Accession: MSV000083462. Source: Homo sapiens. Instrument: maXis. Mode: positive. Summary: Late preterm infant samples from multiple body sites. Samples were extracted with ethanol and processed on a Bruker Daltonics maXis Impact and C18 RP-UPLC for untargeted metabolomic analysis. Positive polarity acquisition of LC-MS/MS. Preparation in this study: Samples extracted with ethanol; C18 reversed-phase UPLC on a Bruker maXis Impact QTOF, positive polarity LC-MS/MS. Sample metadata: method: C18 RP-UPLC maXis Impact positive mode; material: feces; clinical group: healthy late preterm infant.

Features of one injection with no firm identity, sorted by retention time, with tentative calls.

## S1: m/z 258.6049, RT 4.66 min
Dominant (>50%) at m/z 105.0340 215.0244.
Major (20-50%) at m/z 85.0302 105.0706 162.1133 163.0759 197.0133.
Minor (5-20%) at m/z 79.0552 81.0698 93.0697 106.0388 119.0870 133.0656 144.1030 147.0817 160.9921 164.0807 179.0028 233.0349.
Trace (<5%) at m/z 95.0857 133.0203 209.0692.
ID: Unassigned.

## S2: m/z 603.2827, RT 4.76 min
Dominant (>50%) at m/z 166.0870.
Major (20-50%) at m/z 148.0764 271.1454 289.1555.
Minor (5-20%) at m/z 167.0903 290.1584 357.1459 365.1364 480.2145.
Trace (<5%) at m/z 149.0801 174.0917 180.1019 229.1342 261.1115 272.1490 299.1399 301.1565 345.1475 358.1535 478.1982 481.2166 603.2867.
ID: Likely formula C33H38N4O7 ([M+H]+, ion C33H39N4O7+). Likely class: Tetrapyrroles and derivatives. A better scan would help confirm this. (p = 0.89).
Peaks: m/z 148.0764 C9H10NO+; m/z 166.0870 C9H12NO2+; m/z 180.1019 C10H14NO2+; m/z 271.1454 C16H19N2O2+; m/z 289.1555 C16H21N2O3+; m/z 299.1399 C17H19N2O3+; m/z 603.2867 C33H39N4O7+ (precursor)

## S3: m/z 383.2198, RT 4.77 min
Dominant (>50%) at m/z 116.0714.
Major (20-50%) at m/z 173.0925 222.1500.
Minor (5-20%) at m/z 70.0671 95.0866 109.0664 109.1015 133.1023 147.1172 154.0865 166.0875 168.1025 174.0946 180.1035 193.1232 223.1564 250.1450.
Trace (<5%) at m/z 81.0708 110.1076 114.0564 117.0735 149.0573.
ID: Likely formula C19H30N2O6 ([M+H]+, ion C19H31N2O6+). A better scan would help confirm this. (p = 0.81).
Peaks: m/z 95.0866 C7H11+; m/z 109.0664 C7H9O+; m/z 109.1015 C8H13+; m/z 114.0564 C5H8NO2+; m/z 116.0714 C5H10NO2+; m/z 133.1023 C10H13+; m/z 147.1172 C11H15+; m/z 149.0573 C4H9N2O4+; m/z 154.0865 C8H12NO2+; m/z 166.0875 C9H12NO2+; m/z 168.1025 C9H14NO2+; m/z 173.0925 C7H13N2O3+; m/z 180.1035 C10H14NO2+; m/z 193.1232 C12H17O2+ (loss of C7H14N2O4); m/z 222.1500 C13H20NO2+ (loss of C6H11NO4); m/z 250.1450 C14H20NO3+ (loss of C5H11NO3)

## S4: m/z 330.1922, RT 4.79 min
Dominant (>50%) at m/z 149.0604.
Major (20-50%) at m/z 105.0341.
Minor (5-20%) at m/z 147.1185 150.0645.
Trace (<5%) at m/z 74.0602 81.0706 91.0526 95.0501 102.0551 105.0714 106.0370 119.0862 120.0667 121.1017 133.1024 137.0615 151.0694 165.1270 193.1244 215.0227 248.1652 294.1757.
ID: [M+NH4]+ of C16H24O6; best candidate, uncertain: 2-[2-[2-(2-methoxyethoxy)ethoxy]ethoxy]ethyl benzoate, COCCOCCOCCOCCOC(=O)c1ccccc1. (p = 0.61).
Peaks: m/z 105.0341 C7H5O+; m/z 133.1024 C10H13+ (loss of C6H15NO6); m/z 147.1185 C11H15+ (loss of C5H13NO6); m/z 149.0604 C9H9O2+ (loss of C7H19NO4)
Possible structures for C16H24O6 [M+NH4]+ (probability): 2-[2-[2-(2-methoxyethoxy)ethoxy]ethoxy]ethyl benzoate, COCCOCCOCCOCCOC(=O)c1ccccc1 (61%); not listed (39%)

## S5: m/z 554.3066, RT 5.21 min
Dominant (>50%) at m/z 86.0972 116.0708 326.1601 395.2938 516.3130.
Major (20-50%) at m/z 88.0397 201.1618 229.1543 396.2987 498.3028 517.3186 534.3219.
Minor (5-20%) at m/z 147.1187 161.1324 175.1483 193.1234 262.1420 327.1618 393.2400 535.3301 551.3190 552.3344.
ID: Small ions: 116.0708 C5H10NO2+, 88.0397 C3H6NO2+, 86.0972 C5H12N+.

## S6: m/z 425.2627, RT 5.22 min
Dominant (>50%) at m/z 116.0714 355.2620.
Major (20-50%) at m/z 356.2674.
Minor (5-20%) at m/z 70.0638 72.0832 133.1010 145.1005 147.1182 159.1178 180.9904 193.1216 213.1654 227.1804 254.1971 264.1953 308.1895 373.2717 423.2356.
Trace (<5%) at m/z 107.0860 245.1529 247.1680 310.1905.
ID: Small ions: 159.1178 C12H15+, 116.0714 C5H10NO2+, 70.0638 C4H8N+.

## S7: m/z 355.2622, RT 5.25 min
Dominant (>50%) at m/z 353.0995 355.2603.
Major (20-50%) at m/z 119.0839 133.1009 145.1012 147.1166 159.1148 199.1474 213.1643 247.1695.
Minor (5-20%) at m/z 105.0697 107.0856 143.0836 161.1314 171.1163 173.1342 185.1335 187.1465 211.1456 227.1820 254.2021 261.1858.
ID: Likely formula C24H38O4 ([M+H-2H2O]+, ion C24H35O2+). Likely class: Steroids and steroid derivatives. (p = 0.85).
Peaks: m/z 105.0697 C8H9+; m/z 107.0856 C8H11+; m/z 133.1009 C10H13+; m/z 145.1012 C11H13+; m/z 147.1166 C11H15+; m/z 161.1314 C12H17+ (loss of C12H18O2); m/z 171.1163 C13H15+ (loss of C11H20O2); m/z 173.1342 C13H17+ (loss of C11H18O2); m/z 185.1335 C14H17+ (loss of C10H18O2); m/z 187.1465 C14H19+ (loss of C10H16O2); m/z 199.1474 C15H19+ (loss of C9H16O2); m/z 213.1643 C16H21+ (loss of C8H14O2); m/z 227.1820 C17H23+ (loss of C7H12O2); m/z 247.1695 C16H23O2+ (loss of C8H12); m/z 261.1858 C17H25O2+ (loss of C7H10); m/z 355.2603 C24H35O2+ (precursor)
Possible structures for C24H38O4 [M+H-2H2O]+ (probability): Apocholic acid, CC(CCC(=O)O)C1CCC2=C3CCC4CC(O)CCC4(C)C3CC(O)C21C (30%); CC(CCC(=O)O)C1CCC2C3C(O)CC4CCC=CC4(C)C3CC(O)C12C (27%); not listed (43%)

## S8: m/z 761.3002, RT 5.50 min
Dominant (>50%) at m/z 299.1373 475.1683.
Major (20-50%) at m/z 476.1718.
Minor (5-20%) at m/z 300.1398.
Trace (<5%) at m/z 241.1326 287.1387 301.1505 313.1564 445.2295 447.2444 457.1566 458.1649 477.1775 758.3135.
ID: [M+H]+ of C39H44N4O12; a weak lead is Bilirubin glucuronide, C=CC1=C(C)C(=Cc2[nH]c(Cc3[nH]c(C=C4NC(=O)C(C)=C4C=C)c(C)c3CCC(=O)O)c(CCC(=O)OC3OC(C(=O)O)C(O)C(O)C3O)c2C)NC1=O or something close to it. Likely class: Tetrapyrroles and derivatives. (p = 0.52).
Peaks: m/z 241.1326 C15H17N2O+
Possible structures for C39H44N4O12 [M+H]+ (probability): Bilirubin glucuronide, C=CC1=C(C)C(=Cc2[nH]c(Cc3[nH]c(C=C4NC(=O)C(C)=C4C=C)c(C)c3CCC(=O)O)c(CCC(=O)OC3OC(C(=O)O)C(O)C(O)C3O)c2C)NC1=O (23%); mono(glucosyluronic acid)bilirubin, C=CC1=C(C)C(=Cc2[nH]c(Cc3[nH]c(C=C4NC(=O)C(C)=C4C=C)c(C)c3CCC(=O)OC3OC(C(=O)O)C(O)C(O)C3O)c(CCC(=O)O)c2C)NC1=O (21%); C=CC1=C(C)C(=Cc2[nH]c(Cc3[nH]c(C=C4NC(=O)C(C)=C4C=C)c(C)c3CCC(=O)O)c(CCC(=O)OC3C(O)C(O)OC(C(=O)O)C3O)c2C)NC1=O (3%); C=CC1=C(C)C(=Cc2[nH]c(Cc3[nH]c(C=C4NC(=O)C(C)=C4C=C)c(C)c3CCC(=O)O)c(CCC(=O)OC3C(O)OC(C(=O)O)C(O)C3O)c2C)NC1=O (3%); not listed (50%)

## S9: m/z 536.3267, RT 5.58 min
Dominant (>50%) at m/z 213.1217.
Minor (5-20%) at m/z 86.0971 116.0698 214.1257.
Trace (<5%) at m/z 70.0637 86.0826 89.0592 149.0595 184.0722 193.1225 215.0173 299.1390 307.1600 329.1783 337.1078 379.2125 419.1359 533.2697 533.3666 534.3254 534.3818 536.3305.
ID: Best ion formula, uncertain: C28H46N3O7+. (p = 0.68).
Peaks: m/z 86.0971 C5H12N+; m/z 116.0698 C5H10NO2+; m/z 213.1217 C10H17N2O3+; m/z 536.3305 C28H46N3O7+ (precursor)

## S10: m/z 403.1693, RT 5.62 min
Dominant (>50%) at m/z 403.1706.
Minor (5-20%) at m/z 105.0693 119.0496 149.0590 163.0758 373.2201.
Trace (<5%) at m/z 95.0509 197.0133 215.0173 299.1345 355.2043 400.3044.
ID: [M+Na]+ of C20H28O7; best candidate, uncertain: C#CCOCCOCCOCCOCCOCCOC(=O)c1ccccc1. A better scan would help confirm this. (p = 0.51).
Peaks: m/z 95.0509 C6H7O+; m/z 119.0496 C8H7O+; m/z 163.0758 C10H11O2+; m/z 403.1706 C20H28NaO7+ (precursor)
Possible structures for C20H28O7 [M+Na]+ (probability): C#CCOCCOCCOCCOCCOCCOC(=O)c1ccccc1 (51%); not listed (49%)

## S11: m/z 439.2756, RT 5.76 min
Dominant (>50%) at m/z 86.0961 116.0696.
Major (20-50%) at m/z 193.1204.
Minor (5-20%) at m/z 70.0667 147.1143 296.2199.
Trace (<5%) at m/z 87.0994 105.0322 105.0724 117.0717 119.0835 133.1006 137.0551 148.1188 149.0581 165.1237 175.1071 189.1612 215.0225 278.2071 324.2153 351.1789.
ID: Likely formula C23H38N2O6 ([M+H]+, ion C23H39N2O6+). (p = 0.71).
Peaks: m/z 70.0667 C4H8N+; m/z 86.0961 C5H12N+; m/z 116.0696 C5H10NO2+; m/z 147.1143 C6H15N2O2+; m/z 193.1204 C7H17N2O4+; m/z 296.2199 C17H30NO3+ (loss of C6H9NO3)
Possible structures for C23H38N2O6 [M+H]+ (probability): CCC(C)C(NC(=O)CC1CCC(=O)C1CCCCCO)C(=O)N1CCCC1C(=O)O (in silico) (17%); not listed (83%)

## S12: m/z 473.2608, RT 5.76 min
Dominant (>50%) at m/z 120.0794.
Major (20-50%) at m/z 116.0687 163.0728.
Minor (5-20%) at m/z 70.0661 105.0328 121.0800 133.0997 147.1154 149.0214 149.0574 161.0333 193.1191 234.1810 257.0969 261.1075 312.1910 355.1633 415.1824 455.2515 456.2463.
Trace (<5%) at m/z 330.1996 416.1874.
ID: Best ion formula, uncertain: C26H37N2O6+. A better scan would help confirm this. (p = 0.70).
Peaks: m/z 70.0661 C4H8N+; m/z 105.0328 C7H5O+; m/z 120.0794 C8H10N+; m/z 133.0997 C10H13+; m/z 147.1154 C11H15+; m/z 149.0574 C4H9N2O4+; m/z 161.0333 C8H5N2O2+; m/z 163.0728 C5H11N2O4+; m/z 193.1191 C7H17N2O4+; m/z 257.0969 C19H13O+; m/z 261.1075 C10H17N2O6+; m/z 355.1633 C20H23N2O4+ (loss of C6H14O2); m/z 455.2515 C26H35N2O5+ (loss of H2O)

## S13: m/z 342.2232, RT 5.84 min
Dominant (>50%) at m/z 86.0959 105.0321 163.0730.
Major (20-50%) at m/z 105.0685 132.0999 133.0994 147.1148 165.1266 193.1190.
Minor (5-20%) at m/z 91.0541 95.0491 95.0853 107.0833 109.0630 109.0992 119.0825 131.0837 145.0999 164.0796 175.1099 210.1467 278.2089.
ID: Precursor loses CH2O2 + H2O to 278.2089. Small ions: 86.0959 C5H12N+.

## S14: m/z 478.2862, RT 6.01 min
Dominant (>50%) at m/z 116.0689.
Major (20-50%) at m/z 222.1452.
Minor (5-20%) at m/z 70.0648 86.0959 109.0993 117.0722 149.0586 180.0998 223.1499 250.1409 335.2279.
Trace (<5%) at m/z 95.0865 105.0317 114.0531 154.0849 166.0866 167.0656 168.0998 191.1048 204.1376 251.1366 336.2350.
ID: Small ions: 86.0959 C5H12N+, 70.0648 C4H8N+.

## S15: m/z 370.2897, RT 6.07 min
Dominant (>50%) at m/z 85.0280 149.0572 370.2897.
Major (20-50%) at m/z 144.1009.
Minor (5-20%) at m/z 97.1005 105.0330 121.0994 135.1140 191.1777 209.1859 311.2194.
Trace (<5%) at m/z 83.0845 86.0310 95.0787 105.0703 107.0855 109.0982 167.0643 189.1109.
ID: Formula candidates: C20H40N3OS+ (score 0.17, explains 61%). Small ions: 97.1005 C7H13+.

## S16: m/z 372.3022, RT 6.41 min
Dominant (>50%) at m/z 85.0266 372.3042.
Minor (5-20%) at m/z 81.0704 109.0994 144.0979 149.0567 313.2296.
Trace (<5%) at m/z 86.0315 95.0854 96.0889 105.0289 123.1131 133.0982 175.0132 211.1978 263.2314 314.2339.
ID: Formula candidates: C23H38N3O+ (score 0.12, explains 44%). Precursor loses C3H9N to 313.2296. Small ions: 81.0704 C6H9+.

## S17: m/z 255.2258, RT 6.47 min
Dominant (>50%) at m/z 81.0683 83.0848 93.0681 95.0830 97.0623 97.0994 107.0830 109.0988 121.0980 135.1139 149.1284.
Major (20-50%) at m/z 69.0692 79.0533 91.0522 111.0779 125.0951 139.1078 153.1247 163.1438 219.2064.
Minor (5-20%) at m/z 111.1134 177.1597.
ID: Precursor loses 2 H2O to 219.2064.

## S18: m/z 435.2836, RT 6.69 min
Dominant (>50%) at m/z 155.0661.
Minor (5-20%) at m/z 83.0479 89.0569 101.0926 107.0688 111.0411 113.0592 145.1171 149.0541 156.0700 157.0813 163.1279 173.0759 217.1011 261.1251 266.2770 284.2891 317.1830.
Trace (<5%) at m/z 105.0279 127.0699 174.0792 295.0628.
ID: Best ion formula, uncertain: C22H40N2NaO5+. Another ion of the same compound would help confirm this. (p = 0.61).
Peaks: m/z 107.0688 C4H11O3+; m/z 113.0592 C6H9O2+; m/z 155.0661 C3H11N2O5+; m/z 317.1830 C16H26N2NaO3+ (loss of C6H14O2)

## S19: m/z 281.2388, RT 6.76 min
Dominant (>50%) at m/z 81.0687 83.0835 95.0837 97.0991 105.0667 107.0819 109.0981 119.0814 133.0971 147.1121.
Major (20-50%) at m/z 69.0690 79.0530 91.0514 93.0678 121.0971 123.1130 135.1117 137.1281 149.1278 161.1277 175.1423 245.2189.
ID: Precursor loses 2 H2O to 245.2189. Small ions: 69.0690 C5H9+.

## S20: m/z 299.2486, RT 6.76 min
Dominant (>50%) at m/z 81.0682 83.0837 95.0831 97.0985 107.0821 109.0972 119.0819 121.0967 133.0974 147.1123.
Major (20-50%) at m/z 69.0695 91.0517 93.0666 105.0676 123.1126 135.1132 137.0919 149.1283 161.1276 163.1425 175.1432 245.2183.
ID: Precursor loses 3 H2O to 245.2183. Small ions: 69.0695 C5H9+.

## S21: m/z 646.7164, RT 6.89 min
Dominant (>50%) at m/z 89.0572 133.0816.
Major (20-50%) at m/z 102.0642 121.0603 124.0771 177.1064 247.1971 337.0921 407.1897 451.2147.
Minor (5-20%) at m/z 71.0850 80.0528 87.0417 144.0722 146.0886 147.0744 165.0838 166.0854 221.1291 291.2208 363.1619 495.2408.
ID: Small ions: 124.0771 C7H10NO+, 71.0850 C5H11+.

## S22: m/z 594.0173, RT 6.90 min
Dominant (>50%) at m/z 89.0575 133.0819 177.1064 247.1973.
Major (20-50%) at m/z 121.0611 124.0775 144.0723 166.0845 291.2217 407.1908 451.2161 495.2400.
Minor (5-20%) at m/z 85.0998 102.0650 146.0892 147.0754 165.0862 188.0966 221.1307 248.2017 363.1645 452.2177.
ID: Small ions: 147.0754 C5H11N2O3+, 124.0775 C7H10NO+, 102.0650 C3H8N3O+, 85.0998 C6H13+.
